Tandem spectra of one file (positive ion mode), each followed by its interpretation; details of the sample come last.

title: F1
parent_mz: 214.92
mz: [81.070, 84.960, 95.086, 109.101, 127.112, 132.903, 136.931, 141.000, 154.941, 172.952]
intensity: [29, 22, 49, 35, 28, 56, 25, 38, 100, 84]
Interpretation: Not annotated. Elutes at 1780 s.

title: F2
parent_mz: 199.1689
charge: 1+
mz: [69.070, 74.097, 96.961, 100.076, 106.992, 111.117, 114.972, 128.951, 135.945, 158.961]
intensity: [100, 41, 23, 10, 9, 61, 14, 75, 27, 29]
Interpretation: Fragments with one fitting formula: 111.117 C8H15+. Elutes at 1781 s.

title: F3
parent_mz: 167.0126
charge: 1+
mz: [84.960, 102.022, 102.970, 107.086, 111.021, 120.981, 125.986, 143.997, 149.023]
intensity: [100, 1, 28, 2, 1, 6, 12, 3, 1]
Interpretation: Reads as calcium adduct ion (CaC5H7N2O2+). Confidence 0.89. Elutes at 1784 s.

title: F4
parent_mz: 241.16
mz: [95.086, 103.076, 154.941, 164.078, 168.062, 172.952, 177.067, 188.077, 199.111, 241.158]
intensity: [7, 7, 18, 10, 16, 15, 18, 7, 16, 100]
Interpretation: Fragments with one fitting formula: 95.086 C7H11+. Elutes at 1769 s.

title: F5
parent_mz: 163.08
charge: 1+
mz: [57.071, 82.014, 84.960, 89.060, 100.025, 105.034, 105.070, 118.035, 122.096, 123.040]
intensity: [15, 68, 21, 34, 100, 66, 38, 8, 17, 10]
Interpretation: No annotation. Elutes at 1772 s.

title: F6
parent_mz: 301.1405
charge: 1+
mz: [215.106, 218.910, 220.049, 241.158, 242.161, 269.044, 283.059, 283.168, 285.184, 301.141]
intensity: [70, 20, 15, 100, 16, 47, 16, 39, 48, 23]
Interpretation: Unknown. Elutes at 1768 s.

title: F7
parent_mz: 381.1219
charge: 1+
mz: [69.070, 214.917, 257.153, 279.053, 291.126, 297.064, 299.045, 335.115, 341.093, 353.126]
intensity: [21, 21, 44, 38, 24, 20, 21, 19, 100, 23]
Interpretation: Unknown. Elutes at 1788 s.

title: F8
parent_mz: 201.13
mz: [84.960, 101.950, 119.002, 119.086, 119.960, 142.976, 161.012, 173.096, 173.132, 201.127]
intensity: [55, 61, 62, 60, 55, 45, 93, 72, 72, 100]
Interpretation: Unknown. Elutes at 1779 s.

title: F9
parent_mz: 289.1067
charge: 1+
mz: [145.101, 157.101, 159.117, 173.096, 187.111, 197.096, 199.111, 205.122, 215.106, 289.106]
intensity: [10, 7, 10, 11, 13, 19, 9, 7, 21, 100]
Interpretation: Fragments with one fitting formula: 159.117 C12H15+, 157.101 C12H13+, 145.101 C11H13+. Elutes at 1789 s.

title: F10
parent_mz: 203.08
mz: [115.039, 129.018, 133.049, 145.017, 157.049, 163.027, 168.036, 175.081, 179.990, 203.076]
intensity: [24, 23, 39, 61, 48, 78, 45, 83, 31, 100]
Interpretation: Fragments with one fitting formula: 157.049 C7H9O4+, 133.049 C5H9O4+, 129.018 C5H5O4+. Elutes at 1770 s.

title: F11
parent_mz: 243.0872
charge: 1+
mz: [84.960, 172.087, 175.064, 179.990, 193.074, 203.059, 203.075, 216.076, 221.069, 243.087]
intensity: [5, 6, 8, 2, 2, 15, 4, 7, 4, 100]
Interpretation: Fragments with one fitting formula: 172.087 C10H10N3+. Elutes at 1782 s.

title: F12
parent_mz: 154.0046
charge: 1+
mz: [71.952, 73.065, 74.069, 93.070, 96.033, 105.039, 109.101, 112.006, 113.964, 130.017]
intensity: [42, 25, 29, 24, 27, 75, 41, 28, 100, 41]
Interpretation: Not annotated. Elutes at 1785 s.

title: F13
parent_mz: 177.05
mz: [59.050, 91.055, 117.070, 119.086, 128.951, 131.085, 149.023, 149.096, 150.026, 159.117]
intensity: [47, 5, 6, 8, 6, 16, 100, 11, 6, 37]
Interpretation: Fragments with one fitting formula: 117.070 C9H9+, 91.055 C7H7+. Elutes at 1792 s.

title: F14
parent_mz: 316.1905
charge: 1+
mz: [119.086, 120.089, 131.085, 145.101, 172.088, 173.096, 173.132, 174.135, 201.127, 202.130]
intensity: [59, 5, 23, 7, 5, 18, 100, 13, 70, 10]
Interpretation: Fragments with one fitting formula: 173.132 C13H17+, 145.101 C11H13+, 131.085 C10H11+, 119.086 C9H11+. Elutes at 1790 s.

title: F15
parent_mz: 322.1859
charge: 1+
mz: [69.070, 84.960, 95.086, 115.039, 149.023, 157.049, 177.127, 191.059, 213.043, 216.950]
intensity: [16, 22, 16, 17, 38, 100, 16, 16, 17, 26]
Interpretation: Fragments with one fitting formula: 115.039 C5H7O3+, 95.086 C7H11+. Elutes at 1788 s.

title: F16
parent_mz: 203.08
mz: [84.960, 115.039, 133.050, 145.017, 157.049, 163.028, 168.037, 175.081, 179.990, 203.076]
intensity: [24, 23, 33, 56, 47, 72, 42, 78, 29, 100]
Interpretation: Fragments with one fitting formula: 157.049 C7H9O4+, 133.050 C5H9O4+. Elutes at 1791 s.

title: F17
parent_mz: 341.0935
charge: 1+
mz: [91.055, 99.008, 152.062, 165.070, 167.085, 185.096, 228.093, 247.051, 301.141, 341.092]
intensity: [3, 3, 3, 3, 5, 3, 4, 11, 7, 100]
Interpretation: Reads as calcium adduct ion (CaC14H21O7+). Confidence 0.53. Elutes at 1792 s.

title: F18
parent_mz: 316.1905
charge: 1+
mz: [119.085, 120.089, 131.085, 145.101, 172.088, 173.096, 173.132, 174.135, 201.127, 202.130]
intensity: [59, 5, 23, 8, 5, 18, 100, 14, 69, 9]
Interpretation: Fragments with one fitting formula: 173.132 C13H17+, 145.101 C11H13+, 131.085 C10H11+, 119.085 C9H11+. Elutes at 1770 s.

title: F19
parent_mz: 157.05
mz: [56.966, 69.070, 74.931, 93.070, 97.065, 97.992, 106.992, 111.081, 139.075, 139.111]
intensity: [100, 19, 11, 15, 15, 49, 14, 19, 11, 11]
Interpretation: Fragments with one fitting formula: 97.065 C6H9O+. Elutes at 1784 s.

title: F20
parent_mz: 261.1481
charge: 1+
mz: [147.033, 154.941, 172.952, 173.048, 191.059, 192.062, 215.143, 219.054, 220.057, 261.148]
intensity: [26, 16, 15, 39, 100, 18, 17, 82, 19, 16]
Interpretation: Unassigned. Elutes at 1779 s.

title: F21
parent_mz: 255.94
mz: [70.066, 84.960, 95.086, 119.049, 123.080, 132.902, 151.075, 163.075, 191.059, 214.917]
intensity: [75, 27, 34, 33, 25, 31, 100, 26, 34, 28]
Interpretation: Unknown. Elutes at 1777 s.

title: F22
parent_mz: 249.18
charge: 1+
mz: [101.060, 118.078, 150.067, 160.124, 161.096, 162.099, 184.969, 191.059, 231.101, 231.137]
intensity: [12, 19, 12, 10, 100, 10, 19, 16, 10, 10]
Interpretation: Fragments with one fitting formula: 101.060 C5H9O2+. Elutes at 1782 s.

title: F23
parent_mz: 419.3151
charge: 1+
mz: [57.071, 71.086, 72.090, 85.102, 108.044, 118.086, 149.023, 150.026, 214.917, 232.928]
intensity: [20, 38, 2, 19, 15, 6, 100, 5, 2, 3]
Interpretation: Fragments with one fitting formula: 118.086 C5H12NO2+, 108.044 C6H6NO+. Elutes at 1786 s.

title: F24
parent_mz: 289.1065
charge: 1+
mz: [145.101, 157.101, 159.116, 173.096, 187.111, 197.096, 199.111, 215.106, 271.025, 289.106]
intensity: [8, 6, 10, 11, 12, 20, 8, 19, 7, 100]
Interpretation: Fragments with one fitting formula: 159.116 C12H15+, 157.101 C12H13+, 145.101 C11H13+. Elutes at 1769 s.

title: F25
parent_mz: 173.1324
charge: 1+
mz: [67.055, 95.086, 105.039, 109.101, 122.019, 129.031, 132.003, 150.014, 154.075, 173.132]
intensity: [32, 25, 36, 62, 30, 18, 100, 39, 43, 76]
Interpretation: Fragments with one fitting formula: 95.086 C7H11+. Elutes at 1780 s.

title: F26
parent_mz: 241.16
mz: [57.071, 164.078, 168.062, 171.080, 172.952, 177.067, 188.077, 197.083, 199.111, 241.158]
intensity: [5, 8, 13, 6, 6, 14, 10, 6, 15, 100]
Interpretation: Not annotated. Elutes at 1789 s.

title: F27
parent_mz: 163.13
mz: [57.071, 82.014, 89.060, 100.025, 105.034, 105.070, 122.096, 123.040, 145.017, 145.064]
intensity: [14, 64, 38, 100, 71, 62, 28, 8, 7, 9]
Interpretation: Fragments with one fitting formula: 89.060 C4H9O2+. Commonly read as 89.060 (polyethylene glycol unit), though other structures fit. Elutes at 1784 s.

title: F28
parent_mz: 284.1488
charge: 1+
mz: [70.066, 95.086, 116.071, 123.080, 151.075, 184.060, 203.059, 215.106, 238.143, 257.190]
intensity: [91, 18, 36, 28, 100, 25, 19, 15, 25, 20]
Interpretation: Fragments with one fitting formula: 151.075 C9H11O2+, 123.080 C8H11O+, 116.071 C5H10NO2+, 95.086 C7H11+. Elutes at 1783 s.

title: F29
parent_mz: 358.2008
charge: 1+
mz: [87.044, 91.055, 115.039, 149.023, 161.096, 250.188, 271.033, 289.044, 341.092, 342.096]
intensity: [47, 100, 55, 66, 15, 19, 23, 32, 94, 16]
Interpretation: Fragments with one fitting formula: 161.096 C11H13O+, 115.039 C5H7O3+, 91.055 C7H7+, 87.044 C4H7O2+. Commonly read as 91.055 (benzyl or tropylium), though other structures fit. Elutes at 1775 s.

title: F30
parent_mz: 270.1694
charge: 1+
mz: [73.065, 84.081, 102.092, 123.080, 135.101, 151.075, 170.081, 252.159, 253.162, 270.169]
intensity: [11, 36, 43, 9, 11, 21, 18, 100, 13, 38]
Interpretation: Fragments with one fitting formula: 170.081 C8H12NO3+, 135.101 C6H15O3+, 123.080 C8H11O+, 102.092 C5H12NO+. Elutes at 1783 s.

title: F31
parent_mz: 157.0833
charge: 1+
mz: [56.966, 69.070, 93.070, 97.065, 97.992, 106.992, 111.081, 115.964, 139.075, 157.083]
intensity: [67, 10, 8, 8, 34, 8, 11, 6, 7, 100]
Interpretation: Unknown. Elutes at 1790 s.

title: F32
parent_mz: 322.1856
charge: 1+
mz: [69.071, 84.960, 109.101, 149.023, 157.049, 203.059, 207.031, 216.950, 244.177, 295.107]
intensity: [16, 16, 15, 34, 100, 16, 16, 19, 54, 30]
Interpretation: Reads as calcium adduct ion (CaC12H32N3O2S+). Confidence 0.56. Elutes at 1767 s.

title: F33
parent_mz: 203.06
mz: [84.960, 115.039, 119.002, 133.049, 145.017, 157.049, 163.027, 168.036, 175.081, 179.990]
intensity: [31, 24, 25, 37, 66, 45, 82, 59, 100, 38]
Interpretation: Not annotated. Elutes at 1785 s.

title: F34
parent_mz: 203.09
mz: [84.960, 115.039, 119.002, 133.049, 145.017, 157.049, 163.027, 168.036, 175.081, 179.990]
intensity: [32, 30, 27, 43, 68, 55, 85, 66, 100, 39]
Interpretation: Fragments with one fitting formula: 157.049 C7H9O4+, 133.049 C5H9O4+, 115.039 C5H7O3+. Elutes at 1786 s.

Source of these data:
Source: Aspergillus wentii
Acquired on: Q Exactive
Data set: FAC-MS A terreus
